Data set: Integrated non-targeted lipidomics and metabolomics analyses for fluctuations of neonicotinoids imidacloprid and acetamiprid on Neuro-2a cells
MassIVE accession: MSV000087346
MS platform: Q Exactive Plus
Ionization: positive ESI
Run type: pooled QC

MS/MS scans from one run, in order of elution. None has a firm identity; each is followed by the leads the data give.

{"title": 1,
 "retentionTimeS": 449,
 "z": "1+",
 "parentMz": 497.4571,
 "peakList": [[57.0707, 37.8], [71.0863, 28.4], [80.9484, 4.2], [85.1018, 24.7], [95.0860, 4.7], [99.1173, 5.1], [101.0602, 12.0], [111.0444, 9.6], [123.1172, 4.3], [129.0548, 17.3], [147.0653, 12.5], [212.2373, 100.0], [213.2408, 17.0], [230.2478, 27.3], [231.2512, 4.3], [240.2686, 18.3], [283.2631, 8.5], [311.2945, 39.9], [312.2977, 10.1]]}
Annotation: Small ions: 129.0548 C6H9O3+, 111.0444 C6H7O2+, 101.0602 C5H9O2+, 99.1173 C7H15+, 85.1018 C6H13+, 71.0863 C5H11+, 57.0707 C4H9+.

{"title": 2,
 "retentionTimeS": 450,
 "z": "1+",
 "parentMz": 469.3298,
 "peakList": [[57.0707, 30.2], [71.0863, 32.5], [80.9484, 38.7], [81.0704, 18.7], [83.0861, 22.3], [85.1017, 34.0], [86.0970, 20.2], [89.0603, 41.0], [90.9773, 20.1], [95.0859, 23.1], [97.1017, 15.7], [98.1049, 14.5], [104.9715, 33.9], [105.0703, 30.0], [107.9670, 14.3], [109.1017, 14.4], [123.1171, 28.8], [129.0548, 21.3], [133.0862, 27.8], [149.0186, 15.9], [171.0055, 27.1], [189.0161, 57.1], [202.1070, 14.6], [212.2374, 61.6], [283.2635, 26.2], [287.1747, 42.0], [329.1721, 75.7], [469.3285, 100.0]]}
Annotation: Small ions: 133.0862 C6H13O3+, 129.0548 C6H9O3+, 109.1017 C8H13+, 105.0703 C8H9+, 97.1017 C7H13+, 95.0859 C7H11+, 89.0603 C4H9O2+, 86.0970 C5H12N+, 85.1017 C6H13+, 83.0861 C6H11+, 81.0704 C6H9+, 71.0863 C5H11+, 57.0707 C4H9+.

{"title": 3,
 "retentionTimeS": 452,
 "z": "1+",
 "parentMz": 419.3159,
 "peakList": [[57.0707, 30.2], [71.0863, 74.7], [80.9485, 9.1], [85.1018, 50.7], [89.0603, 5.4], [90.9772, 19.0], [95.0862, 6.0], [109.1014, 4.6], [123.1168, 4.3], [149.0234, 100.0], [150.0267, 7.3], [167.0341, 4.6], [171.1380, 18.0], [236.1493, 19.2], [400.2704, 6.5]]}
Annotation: Tentative formulas, best first: C26H43O4+, score 0.86. Under C26H43O4+: peaks explained: 171.1380 C10H19O2+, 167.0341 C8H7O4+, 149.0234 C8H5O3+, 109.1014 C8H13+, 95.0862 C7H11+, 85.1018 C6H13+, 71.0863 C5H11+, 57.0707 C4H9+. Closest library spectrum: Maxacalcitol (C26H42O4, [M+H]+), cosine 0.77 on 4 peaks; too weak to name it.

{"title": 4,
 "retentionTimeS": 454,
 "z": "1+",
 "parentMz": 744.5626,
 "peakList": [[60.0452, 15.8, "C2H6NO+"], [67.0550, 4.5, "C5H7+"], [69.0706, 5.4, "C5H9+"], [81.0706, 10.1, "C6H9+"], [83.0861, 6.8, "C6H11+"], [89.0603, 7.4], [93.0705, 4.1, "C7H9+"], [95.0860, 11.1, "C7H11+"], [97.1016, 7.2, "C7H13+"], [105.0701, 4.9, "C8H9+"], [109.1016, 8.2, "C8H13+"], [111.0808, 8.3, "C7H11O+"], [111.1170, 4.8, "C8H15+"], [121.0652, 4.3, "C8H9O+"], [121.1012, 5.9, "C9H13+"], [123.1171, 6.7], [135.1167, 5.8, "C10H15+"], [184.0735, 8.4], [244.2272, 29.9, "C14H30NO2+"], [306.3156, 44.1, "C21H40N+"], [307.3192, 7.0], [324.3262, 52.2, "C21H42NO+"], [325.3293, 7.0], [532.5092, 12.1, "C35H66NO2+"], [550.5198, 100.0, "C35H68NO3+"], [551.5232, 30.3]]}
Annotation: Tentatively CCCCCCCCCCCCC(O)C(=O)NC(COC1OC(C(=O)O)C(O)C(O)C1O)C(O)CCCCCCCCCC1CC1CCCCCC or a related isomer (C41H77NO10, [M+H]+). (p = 0.52).
Structure candidates for C41H77NO10 [M+H]+, most likely first: CCCCCCCCCCCCC(O)C(=O)NC(COC1OC(C(=O)O)C(O)C(O)C1O)C(O)CCCCCCCCCC1CC1CCCCCC: 0.41; none of these: 0.59

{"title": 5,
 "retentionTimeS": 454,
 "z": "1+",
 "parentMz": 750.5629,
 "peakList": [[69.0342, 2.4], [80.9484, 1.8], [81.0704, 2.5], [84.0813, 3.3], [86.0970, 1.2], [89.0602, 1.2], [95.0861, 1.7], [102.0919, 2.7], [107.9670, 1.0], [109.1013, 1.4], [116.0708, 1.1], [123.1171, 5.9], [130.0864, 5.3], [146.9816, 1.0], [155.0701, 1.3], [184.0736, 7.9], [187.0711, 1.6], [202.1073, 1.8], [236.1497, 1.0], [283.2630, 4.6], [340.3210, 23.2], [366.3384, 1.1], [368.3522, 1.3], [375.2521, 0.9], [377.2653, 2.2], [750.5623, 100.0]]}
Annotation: Small ions: 130.0864 C6H12NO2+, 109.1013 C8H13+, 102.0919 C5H12NO+, 95.0861 C7H11+, 86.0970 C5H12N+, 84.0813 C5H10N+, 81.0704 C6H9+, 69.0342 C4H5O+.

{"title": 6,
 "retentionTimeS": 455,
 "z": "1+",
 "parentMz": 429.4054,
 "peakList": [[57.0708, 32.8, "C4H9+"], [71.0863, 44.6, "C5H11+"], [80.9485, 28.5], [81.0706, 39.7, "C6H9+"], [83.0861, 31.1, "C6H11+"], [91.0580, 74.9], [95.0861, 42.0, "C7H11+"], [97.1017, 50.0, "C7H13+"], [109.1014, 33.1, "C8H13+"], [111.1171, 36.1, "C8H15+"], [114.0916, 18.3, "C6H12NO+"], [116.0708, 29.3, "C5H10NO2+"], [121.1014, 35.5, "C9H13+"], [123.1170, 25.8], [135.1172, 29.4, "C10H15+"], [139.1121, 43.4, "C9H15O+"], [140.1152, 19.5], [149.1329, 23.7, "C11H17+"], [165.0914, 16.9, "C10H13O2+"], [167.0556, 37.7], [203.1279, 62.4], [204.1310, 41.3], [303.3041, 46.2], [321.3152, 47.3, "C22H41O+"], [338.3415, 100.0, "C22H44NO+"], [339.3442, 19.7], [359.0284, 68.4], [360.0282, 17.0]]}
Annotation: Tentative composition C25H53N2O3+. This scan alone may not settle the call. (p = 0.75)

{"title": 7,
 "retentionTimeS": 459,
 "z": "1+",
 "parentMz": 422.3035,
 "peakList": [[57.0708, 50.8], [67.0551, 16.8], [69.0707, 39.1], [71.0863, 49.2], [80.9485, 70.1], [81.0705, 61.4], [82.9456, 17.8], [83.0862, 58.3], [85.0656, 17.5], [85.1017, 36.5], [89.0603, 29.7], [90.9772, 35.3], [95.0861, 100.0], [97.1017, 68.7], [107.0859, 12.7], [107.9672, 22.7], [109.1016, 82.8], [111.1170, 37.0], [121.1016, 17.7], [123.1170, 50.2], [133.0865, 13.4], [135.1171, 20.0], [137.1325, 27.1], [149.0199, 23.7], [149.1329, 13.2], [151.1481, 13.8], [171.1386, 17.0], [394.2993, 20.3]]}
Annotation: Small ions: 171.1386 C10H19O2+, 151.1481 C11H19+, 149.1329 C11H17+, 137.1325 C10H17+, 135.1171 C10H15+, 133.0865 C6H13O3+, 121.1016 C9H13+, 111.1170 C8H15+, 109.1016 C8H13+, 107.0859 C8H11+, 97.1017 C7H13+, 95.0861 C7H11+, 89.0603 C4H9O2+, 85.1017 C6H13+, 85.0656 C5H9O+, 83.0862 C6H11+, 81.0705 C6H9+, 71.0863 C5H11+, 69.0707 C5H9+, 67.0551 C5H7+.

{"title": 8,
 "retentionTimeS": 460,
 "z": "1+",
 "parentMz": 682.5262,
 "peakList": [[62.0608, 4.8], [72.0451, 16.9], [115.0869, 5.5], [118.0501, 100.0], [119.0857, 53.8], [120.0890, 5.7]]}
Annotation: Small ions: 119.0857 C9H11+, 118.0501 C4H8NO3+, 115.0869 C5H11N2O+, 72.0451 C3H6NO+.

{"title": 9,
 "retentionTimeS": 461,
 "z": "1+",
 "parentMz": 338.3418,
 "peakList": [[57.0707, 36.5, "C4H9+"], [69.0706, 56.8, "C5H9+"], [71.0863, 34.9, "C5H11+"], [81.0705, 47.8, "C6H9+"], [83.0862, 85.8, "C6H11+"], [85.1018, 27.0, "C6H13+"], [93.0704, 14.5, "C7H9+"], [95.0860, 57.2, "C7H11+"], [97.0653, 21.8, "C6H9O+"], [97.1017, 100.0, "C7H13+"], [100.0761, 30.8, "C5H10NO+"], [107.0859, 19.6, "C8H11+"], [109.1015, 45.3, "C8H13+"], [111.0808, 26.5, "C7H11O+"], [111.1171, 53.1, "C8H15+"], [114.0916, 38.5, "C6H12NO+"], [121.1014, 42.1, "C9H13+"], [123.1171, 26.2], [125.0963, 22.5, "C8H13O+"], [125.1326, 18.1, "C9H17+"], [128.1072, 20.9, "C7H14NO+"], [135.1169, 51.1, "C10H15+"], [139.1118, 17.3, "C9H15O+"], [149.1326, 39.7, "C11H17+"], [163.1480, 18.9, "C12H19+"], [303.3046, 34.6, "C22H39+"], [321.3151, 20.5, "C22H41O+"], [338.3419, 32.8, "C22H44NO+ (precursor)"]]}
Annotation: C22H44NO+; most likely C22H43NO as [M+H]+. No structure assigned. (p = 0.96)

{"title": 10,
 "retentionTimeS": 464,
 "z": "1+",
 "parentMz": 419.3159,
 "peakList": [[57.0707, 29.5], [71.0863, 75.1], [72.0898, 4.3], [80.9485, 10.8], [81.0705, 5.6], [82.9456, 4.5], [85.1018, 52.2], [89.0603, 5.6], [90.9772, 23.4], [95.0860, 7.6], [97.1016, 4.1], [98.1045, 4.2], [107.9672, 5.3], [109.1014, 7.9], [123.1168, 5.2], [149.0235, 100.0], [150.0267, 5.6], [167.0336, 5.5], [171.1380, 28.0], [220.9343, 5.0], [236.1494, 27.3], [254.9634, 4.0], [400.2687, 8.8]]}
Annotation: Tentative formulas, best first: C26H43O4+, score 0.82. Under C26H43O4+: main product ions: 171.1380 C10H19O2+, 167.0336 C8H7O4+, 149.0235 C8H5O3+, 109.1014 C8H13+, 97.1016 C7H13+, 95.0860 C7H11+, 85.1018 C6H13+, 81.0705 C6H9+, 71.0863 C5H11+, 57.0707 C4H9+.

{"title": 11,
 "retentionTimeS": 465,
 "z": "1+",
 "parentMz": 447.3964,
 "peakList": [[57.0707, 82.5, "C4H9+"], [71.0863, 100.0, "C5H11+"], [82.9899, 95.3, "H4O3P+"], [85.1018, 86.9, "C6H13+"], [89.0603, 4.8], [91.0579, 4.1], [99.1172, 10.1, "C7H15+"], [105.0009, 4.3], [113.1329, 5.4, "C8H17+"], [149.0233, 22.3]]}
Annotation: C26H56O3P+; most likely C26H55O3P as [M+H]+. No structure assigned. (p = 0.88).
Structure candidates for C26H55O3P [M+H]+, most likely first: ditridecyl hydrogen phosphite, CCCCCCCCCCCCCOP(O)OCCCCCCCCCCCCC: 0.30; bis(11-methyldodecyl) hydrogen phosphite, CC(C)CCCCCCCCCCOP(O)OCCCCCCCCCCC(C)C: 0.07; octyl bis(3,5,5-trimethylhexyl) phosphite, CCCCCCCCOP(OCCC(C)CC(C)(C)C)OCCC(C)CC(C)(C)C: 0.04; decyl dioctyl phosphite, CCCCCCCCCCOP(OCCCCCCCC)OCCCCCCCC: 0.04; CC(C)CCCCCCCOP(OCCCCCC(C)C)OCCCCCC(C)C (in silico): 0.03; none of these: 0.52

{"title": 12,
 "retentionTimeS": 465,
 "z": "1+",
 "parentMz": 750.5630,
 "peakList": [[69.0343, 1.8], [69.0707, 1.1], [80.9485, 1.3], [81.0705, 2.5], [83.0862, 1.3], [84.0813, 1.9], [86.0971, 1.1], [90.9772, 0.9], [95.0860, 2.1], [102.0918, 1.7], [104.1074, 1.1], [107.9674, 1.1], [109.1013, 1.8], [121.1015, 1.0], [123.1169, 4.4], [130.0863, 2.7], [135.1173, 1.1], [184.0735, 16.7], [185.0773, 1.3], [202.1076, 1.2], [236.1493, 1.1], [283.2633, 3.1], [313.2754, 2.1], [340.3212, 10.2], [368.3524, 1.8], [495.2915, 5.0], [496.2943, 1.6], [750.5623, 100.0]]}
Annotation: Small ions: 135.1173 C10H15+, 121.1015 C9H13+, 109.1013 C8H13+, 104.1074 C5H14NO+, 102.0918 C5H12NO+, 95.0860 C7H11+, 86.0971 C5H12N+, 84.0813 C5H10N+, 83.0862 C6H11+, 81.0705 C6H9+, 69.0707 C5H9+, 69.0343 C4H5O+.

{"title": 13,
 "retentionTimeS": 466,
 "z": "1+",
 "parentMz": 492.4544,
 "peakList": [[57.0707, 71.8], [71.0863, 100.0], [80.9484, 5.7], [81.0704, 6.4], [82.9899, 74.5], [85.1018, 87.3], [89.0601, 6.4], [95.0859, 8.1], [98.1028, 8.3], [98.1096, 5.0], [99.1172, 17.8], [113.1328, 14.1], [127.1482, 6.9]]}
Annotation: Small ions: 127.1482 C9H19+, 113.1328 C8H17+, 99.1172 C7H15+, 95.0859 C7H11+, 89.0601 C4H9O2+, 85.1018 C6H13+, 81.0704 C6H9+, 71.0863 C5H11+, 57.0707 C4H9+.

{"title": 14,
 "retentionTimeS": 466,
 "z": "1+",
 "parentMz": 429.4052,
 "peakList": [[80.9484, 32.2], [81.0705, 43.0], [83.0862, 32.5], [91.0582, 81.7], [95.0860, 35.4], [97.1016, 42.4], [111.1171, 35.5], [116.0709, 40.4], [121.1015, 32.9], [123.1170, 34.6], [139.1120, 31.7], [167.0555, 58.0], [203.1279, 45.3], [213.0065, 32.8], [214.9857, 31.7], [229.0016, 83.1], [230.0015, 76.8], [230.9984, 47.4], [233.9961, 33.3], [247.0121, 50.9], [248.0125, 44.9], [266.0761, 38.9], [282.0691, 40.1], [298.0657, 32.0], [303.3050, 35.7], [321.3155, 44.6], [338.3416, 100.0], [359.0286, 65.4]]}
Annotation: Tentative composition C25H53N2O3+. This scan alone may not settle the call. Much of the strong signal is not assigned to this ion.

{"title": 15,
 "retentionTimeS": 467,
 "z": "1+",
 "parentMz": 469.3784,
 "peakList": [[57.0706, 4.7, "C4H9+"], [71.0863, 5.4, "C5H11+"], [80.9486, 5.7], [89.0603, 6.2], [95.0860, 5.1, "C7H11+"], [98.1080, 7.8], [104.9716, 75.0, "H3NaO3P+"], [105.0701, 5.5, "C8H9+"], [133.0860, 4.3], [287.1747, 100.0, "C13H29NaO3P+"], [288.1786, 10.4], [469.3791, 62.4, "C26H55NaO3P+ (precursor)"]]}
Annotation: C26H55NaO3P+; most likely C26H55O3P as [M+Na]+. No structure assigned. (p = 0.86).
Structure candidates for C26H55O3P [M+Na]+, most likely first: ditridecyl hydrogen phosphite, CCCCCCCCCCCCCOP(O)OCCCCCCCCCCCCC: 0.33; bis(11-methyldodecyl) hydrogen phosphite, CC(C)CCCCCCCCCCOP(O)OCCCCCCCCCCC(C)C: 0.11; none of these: 0.56

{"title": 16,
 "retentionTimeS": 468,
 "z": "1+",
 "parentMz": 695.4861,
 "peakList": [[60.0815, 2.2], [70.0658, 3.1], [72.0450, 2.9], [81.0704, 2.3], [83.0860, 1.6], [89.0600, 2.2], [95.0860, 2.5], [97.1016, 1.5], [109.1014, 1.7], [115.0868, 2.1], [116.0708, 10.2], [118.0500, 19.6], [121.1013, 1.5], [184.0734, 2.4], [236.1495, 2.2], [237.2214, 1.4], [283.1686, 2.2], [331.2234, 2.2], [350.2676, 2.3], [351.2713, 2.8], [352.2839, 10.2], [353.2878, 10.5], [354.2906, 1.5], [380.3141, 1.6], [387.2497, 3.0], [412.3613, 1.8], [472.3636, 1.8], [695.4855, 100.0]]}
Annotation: Small ions: 121.1013 C9H13+, 118.0500 C4H8NO3+, 116.0708 C5H10NO2+, 115.0868 C5H11N2O+, 109.1014 C8H13+, 97.1016 C7H13+, 95.0860 C7H11+, 89.0600 C4H9O2+, 83.0860 C6H11+, 81.0704 C6H9+, 72.0450 C3H6NO+, 70.0658 C4H8N+, 60.0815 C3H10N+.

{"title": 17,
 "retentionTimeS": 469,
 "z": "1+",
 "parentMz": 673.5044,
 "peakList": [[99.0808, 5.1, "C6H11O+"], [109.0650, 6.3, "C7H9O+"], [165.1273, 22.4, "C11H17O+"], [235.1690, 13.9, "C15H23O2+"], [291.2314, 100.0, "C19H31O2+"], [292.2347, 13.6], [347.2575, 6.8], [365.2680, 4.2]]}
Annotation: Tentatively CCCCCc1cc(C)c(CCCCCCCCC(=O)OCC(CO)OC(=O)CCCCCCCCc2oc(CCCCC)cc2C)o1 or a related isomer (C41H68O7, [M+H]+). Likely class: Fatty Acyls. (p = 0.52).
Structure candidates for C41H68O7 [M+H]+, most likely first: CCCCCc1cc(C)c(CCCCCCCCC(=O)OCC(CO)OC(=O)CCCCCCCCc2oc(CCCCC)cc2C)o1: 0.41; CCCCCc1cc(C)c(CCCCCCCCC(=O)OCC(CO)OC(=O)CCCCCCCCCCc2oc(CCC)cc2C)o1: 0.04; none of these: 0.55

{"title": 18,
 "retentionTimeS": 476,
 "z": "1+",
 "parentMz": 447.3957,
 "peakList": [[57.0707, 41.1, "C4H9+"], [71.0862, 50.4, "C5H11+"], [82.9898, 100.0, "H4O3P+"], [85.1017, 38.8, "C6H13+"], [98.1066, 5.5], [99.1172, 5.0, "C7H15+"], [149.0235, 6.5]]}
Annotation: C26H56O3P+; most likely C26H55O3P as [M+H]+. No structure assigned. (p = 0.88).
Structure candidates for C26H55O3P [M+H]+, most likely first: ditridecyl hydrogen phosphite, CCCCCCCCCCCCCOP(O)OCCCCCCCCCCCCC: 0.30; bis(11-methyldodecyl) hydrogen phosphite, CC(C)CCCCCCCCCCOP(O)OCCCCCCCCCCC(C)C: 0.07; octyl bis(3,5,5-trimethylhexyl) phosphite, CCCCCCCCOP(OCCC(C)CC(C)(C)C)OCCC(C)CC(C)(C)C: 0.04; decyl dioctyl phosphite, CCCCCCCCCCOP(OCCCCCCCC)OCCCCCCCC: 0.04; CC(C)CCCCCCCOP(OCCCCCC(C)C)OCCCCCC(C)C (in silico): 0.03; none of these: 0.52

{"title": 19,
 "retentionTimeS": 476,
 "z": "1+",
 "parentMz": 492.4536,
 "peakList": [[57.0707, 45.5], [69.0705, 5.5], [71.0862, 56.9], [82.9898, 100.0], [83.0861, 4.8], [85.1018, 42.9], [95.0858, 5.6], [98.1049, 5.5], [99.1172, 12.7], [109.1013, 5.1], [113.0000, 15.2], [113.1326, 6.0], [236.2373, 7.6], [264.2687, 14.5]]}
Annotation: Small ions: 113.1326 C8H17+, 109.1013 C8H13+, 99.1172 C7H15+, 95.0858 C7H11+, 85.1018 C6H13+, 71.0862 C5H11+, 69.0705 C5H9+, 57.0707 C4H9+.
